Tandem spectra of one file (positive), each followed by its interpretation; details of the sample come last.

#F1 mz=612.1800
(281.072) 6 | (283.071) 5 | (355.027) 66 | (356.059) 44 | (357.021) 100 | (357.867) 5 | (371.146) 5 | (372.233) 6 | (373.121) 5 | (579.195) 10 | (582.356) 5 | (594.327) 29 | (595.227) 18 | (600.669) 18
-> Reads as siloxane background ion. A better scan would help confirm this. (p = 0.93). It comes off at 1.8 min.

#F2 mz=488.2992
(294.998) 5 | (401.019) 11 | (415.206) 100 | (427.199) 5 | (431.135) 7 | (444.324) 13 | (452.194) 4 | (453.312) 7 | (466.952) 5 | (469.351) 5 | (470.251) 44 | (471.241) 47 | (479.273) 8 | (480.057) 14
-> Ion formula probably C28H42NO6+. A better scan would help confirm this. Some main peaks are unassigned, so the spectrum may be mixed. It comes off at 1.8 min.

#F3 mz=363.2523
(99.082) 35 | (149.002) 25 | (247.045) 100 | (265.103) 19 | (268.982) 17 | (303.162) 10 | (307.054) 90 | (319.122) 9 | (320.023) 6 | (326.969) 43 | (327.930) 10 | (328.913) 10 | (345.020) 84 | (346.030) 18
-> Ion formula probably C22H35O4+. A better scan would help confirm this. Some main peaks are unassigned, so the spectrum may be mixed. It comes off at 0.3 min.

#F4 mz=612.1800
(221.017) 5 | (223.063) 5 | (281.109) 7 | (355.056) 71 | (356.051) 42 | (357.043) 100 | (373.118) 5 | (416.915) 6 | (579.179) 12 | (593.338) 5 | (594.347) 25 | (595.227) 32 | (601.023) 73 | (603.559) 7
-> Reads as siloxane background ion. A better scan would help confirm this. (p = 0.87). It comes off at 0.8 min.

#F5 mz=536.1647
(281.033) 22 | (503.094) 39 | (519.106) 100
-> Reads as siloxane background ion. A better scan would help confirm this. (p = 0.92). It comes off at 2.3 min.

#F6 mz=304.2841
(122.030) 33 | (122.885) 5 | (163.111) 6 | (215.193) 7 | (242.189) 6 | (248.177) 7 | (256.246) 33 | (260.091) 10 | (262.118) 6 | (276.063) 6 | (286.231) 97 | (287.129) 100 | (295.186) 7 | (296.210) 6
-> Composition C17H38NO3+; not identified further. A better scan would help confirm this. Some main peaks are unassigned, so the spectrum may be mixed. It comes off at 2.5 min.

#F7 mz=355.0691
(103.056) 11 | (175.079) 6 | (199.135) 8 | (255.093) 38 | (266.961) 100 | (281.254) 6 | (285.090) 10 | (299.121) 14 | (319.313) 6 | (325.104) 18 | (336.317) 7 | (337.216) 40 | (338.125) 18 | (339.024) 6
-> Reads as siloxane background ion. A better scan would help confirm this. (p = 0.93). It comes off at 2.2 min.

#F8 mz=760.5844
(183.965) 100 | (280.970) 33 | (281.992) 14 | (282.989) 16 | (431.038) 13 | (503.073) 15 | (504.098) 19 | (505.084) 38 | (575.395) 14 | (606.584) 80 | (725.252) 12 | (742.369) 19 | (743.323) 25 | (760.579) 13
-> Ion formula probably C42H83NO8P+. A better scan would help confirm this. It comes off at 0.3 min.

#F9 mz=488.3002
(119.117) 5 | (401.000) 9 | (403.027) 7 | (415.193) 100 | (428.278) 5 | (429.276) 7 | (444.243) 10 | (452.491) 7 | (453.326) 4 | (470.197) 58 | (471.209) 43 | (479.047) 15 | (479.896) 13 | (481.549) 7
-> Ion formula probably C28H42NO6+. A better scan would help confirm this. Some main peaks are unassigned, so the spectrum may be mixed. It comes off at 0.7 min.

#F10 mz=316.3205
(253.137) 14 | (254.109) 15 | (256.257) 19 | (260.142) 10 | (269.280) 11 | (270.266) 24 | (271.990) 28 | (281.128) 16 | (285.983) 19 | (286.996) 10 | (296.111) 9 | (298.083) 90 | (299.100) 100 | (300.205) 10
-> Ion formula probably C19H42NO2+. Some main peaks are unassigned, so the spectrum may be mixed. It comes off at 2.5 min.

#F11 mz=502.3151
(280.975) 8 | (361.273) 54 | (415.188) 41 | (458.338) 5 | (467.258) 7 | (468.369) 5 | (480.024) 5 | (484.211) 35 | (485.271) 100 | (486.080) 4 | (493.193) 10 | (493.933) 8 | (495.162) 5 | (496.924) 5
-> Ion formula probably C29H44NO6+. A better scan would help confirm this. Some main peaks are unassigned, so the spectrum may be mixed. It comes off at 2.5 min.

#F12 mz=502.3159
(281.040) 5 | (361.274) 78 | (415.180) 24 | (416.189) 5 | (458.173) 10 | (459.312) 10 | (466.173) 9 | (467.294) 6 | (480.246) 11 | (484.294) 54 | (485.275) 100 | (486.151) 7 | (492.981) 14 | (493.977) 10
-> Ion formula probably C29H44NO6+. A better scan would help confirm this. It comes off at 0.4 min.

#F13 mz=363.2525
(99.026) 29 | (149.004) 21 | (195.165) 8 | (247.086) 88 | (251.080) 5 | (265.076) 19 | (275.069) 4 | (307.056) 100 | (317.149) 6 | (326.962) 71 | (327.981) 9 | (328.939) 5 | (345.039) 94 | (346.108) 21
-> Ion formula probably C22H35O4+. A better scan would help confirm this. Some main peaks are unassigned, so the spectrum may be mixed. It comes off at 2.4 min.

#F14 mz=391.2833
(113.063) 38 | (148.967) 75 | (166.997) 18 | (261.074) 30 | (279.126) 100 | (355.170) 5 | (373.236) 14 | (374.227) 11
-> Ion formula probably C24H39O4+. A better scan would help confirm this. Some main peaks are unassigned, so the spectrum may be mixed. It comes off at 2.1 min.

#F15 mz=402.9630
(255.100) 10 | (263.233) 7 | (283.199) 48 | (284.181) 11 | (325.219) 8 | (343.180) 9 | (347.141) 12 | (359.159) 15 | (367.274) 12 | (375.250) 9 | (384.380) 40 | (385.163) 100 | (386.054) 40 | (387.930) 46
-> Reads as inorganic or metal-containing ion. A better scan would help confirm this. (p = 0.69). It comes off at 0.9 min.

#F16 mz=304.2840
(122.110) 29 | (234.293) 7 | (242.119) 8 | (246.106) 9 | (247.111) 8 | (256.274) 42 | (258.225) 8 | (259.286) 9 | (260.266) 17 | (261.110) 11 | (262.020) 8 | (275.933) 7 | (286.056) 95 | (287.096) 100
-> Composition C17H38NO3+; not identified further. A better scan would help confirm this. Some main peaks are unassigned, so the spectrum may be mixed. It comes off at 1.5 min.

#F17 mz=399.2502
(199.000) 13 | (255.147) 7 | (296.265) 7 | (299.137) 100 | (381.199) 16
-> Composition C18H40O7P+; not identified further. A better scan would help confirm this. Some main peaks are unassigned, so the spectrum may be mixed. It comes off at 0.8 min.

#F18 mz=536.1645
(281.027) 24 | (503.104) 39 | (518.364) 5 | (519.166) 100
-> Reads as siloxane background ion. A better scan would help confirm this. (p = 0.93). It comes off at 0.2 min.

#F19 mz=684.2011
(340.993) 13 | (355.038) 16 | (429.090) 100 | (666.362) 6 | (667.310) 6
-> Reads as siloxane background ion. A better scan would help confirm this. (p = 0.93). It comes off at 1.5 min.

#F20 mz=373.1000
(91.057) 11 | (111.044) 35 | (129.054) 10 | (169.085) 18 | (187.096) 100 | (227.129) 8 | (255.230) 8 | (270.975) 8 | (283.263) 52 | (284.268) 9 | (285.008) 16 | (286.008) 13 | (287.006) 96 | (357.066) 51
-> Fragments with one fitting formula: 129.054 C6H9O3+, 111.044 C6H7O2+. It comes off at 0.1 min.

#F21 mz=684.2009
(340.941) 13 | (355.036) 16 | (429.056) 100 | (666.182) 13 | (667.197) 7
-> Reads as siloxane background ion. A better scan would help confirm this. (p = 0.93). It comes off at 2.6 min.

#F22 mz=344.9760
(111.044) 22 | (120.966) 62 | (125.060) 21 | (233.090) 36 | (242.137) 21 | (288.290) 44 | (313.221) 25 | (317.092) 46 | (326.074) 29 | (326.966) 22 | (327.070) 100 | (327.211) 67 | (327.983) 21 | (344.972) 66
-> Mass differences fit H2O to 326.966. Fragments with one fitting formula: 125.060 C7H9O2+, 111.044 C6H7O2+. It comes off at 0.4 min.

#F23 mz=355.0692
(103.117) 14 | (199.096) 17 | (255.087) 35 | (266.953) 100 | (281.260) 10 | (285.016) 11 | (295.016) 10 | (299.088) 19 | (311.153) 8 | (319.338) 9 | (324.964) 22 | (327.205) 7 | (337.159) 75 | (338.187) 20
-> Reads as siloxane background ion. A better scan would help confirm this. (p = 0.93). It comes off at 1.1 min.

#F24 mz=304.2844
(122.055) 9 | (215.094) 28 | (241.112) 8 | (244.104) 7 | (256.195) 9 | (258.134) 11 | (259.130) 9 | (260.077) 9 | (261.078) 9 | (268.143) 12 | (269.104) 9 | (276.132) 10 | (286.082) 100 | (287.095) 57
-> Ion formula probably C17H38NO3+. A better scan would help confirm this. Some main peaks are unassigned, so the spectrum may be mixed. It comes off at 0.5 min.

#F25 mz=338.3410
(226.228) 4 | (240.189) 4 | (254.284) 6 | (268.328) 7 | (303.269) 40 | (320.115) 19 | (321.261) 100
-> Composition C22H44NO+; not identified further. A better scan would help confirm this. Some main peaks are unassigned, so the spectrum may be mixed. It comes off at 2.0 min.

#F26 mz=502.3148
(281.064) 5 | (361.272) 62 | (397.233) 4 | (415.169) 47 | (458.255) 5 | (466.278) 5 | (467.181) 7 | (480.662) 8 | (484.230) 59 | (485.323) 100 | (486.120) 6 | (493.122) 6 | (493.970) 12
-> Ion formula probably C29H44NO6+. A better scan would help confirm this. Some main peaks are unassigned, so the spectrum may be mixed. It comes off at 1.4 min.

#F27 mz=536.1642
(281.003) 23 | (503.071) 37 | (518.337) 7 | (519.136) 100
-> Reads as siloxane background ion. A better scan would help confirm this. (p = 0.93). It comes off at 1.3 min.

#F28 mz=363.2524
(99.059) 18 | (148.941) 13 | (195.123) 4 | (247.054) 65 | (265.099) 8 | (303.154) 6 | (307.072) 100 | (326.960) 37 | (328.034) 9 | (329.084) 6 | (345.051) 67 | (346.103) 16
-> Ion formula probably C22H35O4+. A better scan would help confirm this. Some main peaks are unassigned, so the spectrum may be mixed. It comes off at 1.4 min.

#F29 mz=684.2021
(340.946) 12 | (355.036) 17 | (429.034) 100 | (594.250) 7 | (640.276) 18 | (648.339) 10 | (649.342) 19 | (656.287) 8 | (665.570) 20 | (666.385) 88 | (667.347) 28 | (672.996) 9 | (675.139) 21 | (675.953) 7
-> Reads as siloxane background ion. A better scan would help confirm this. (p = 0.93). It comes off at 0.4 min.

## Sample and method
Species: Homo sapiens
Acquired on: LTQ Orbitrap Velos
Study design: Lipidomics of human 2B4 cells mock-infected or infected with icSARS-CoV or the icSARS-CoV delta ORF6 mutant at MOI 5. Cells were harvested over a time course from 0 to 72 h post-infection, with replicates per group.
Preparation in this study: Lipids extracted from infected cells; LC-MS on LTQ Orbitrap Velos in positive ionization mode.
Treatment: icSARS-CoV infection
Method: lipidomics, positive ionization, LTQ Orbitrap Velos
Material: cells
Dose: MOI 5
Time: 36 h post-infection
Strain: 2B4
Project: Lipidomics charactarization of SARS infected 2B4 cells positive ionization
